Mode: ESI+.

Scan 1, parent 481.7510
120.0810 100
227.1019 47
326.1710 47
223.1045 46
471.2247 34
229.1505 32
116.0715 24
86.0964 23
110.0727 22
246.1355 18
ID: Low-mass fragments fit 120.0810 C8H10N+, 116.0715 C5H10NO2+, 86.0964 C5H12N+. Commonly read as 120.0810 (phenylalanine immonium), 86.0964 (leucine or isoleucine immonium), though other structures fit. Observed at 264 s.

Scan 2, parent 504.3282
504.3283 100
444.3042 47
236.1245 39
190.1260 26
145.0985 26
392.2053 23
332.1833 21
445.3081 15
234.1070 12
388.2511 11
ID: Mass differences fit C2H4O2 to 444.3042. Observed at 528 s.

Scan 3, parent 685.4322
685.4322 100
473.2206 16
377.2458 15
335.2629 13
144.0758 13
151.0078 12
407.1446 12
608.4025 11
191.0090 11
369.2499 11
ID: Ion formula probably C42H63NaO4P+. This ion alone may not settle the call. Observed at 476 s.

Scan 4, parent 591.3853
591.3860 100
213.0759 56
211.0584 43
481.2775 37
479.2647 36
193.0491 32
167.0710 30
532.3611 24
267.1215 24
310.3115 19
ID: Not annotated. Observed at 607 s.

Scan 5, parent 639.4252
219.1749 100 C15H23O+
639.4283 50 precursor
636.3944 17
162.0540 13
527.2950 13 C31H43O7+
585.3208 13
584.3698 12
554.4161 12
233.2030 11
140.9105 11
ID: Ion formula probably C39H59O7+. This ion alone may not settle the call. Estimated probability 0.69. Observed at 513 s.

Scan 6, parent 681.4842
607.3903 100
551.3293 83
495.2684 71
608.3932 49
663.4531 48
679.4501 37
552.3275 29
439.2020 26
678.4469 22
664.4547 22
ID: [M+NH4]+ of C42H63O4P, probably Tris(2,4-di-tert-butylphenyl)phosphate, CC(C)(C)c1ccc(OP(=O)(Oc2ccc(C(C)(C)C)cc2C(C)(C)C)Oc2ccc(C(C)(C)C)cc2C(C)(C)C)c(C(C)(C)C)c1. The selected precursor is its M+1 isotope peak. Estimated probability 0.70. Observed at 597 s.

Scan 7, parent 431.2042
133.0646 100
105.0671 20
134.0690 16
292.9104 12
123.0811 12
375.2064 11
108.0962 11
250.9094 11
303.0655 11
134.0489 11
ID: Ion formula probably C24H31O7+. This scan alone may not settle the call. Much of the strong signal is not assigned to this ion. Observed at 364 s.

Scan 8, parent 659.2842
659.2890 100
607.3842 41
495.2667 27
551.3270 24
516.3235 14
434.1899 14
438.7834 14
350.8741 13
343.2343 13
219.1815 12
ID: No annotation. Observed at 522 s.

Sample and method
Source given for the study: Homo sapiens
MS platform: maXis
Preparation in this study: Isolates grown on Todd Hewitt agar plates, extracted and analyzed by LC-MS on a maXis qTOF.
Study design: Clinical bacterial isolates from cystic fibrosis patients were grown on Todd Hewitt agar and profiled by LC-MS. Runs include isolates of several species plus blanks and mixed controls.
This injection: material: clinical isolate from cystic fibrosis patient; medium: Todd Hewitt agar
Data set: CF Strains Todd Hewitt Agar
Keywords: Cystic fibrosis, bacterial isolates
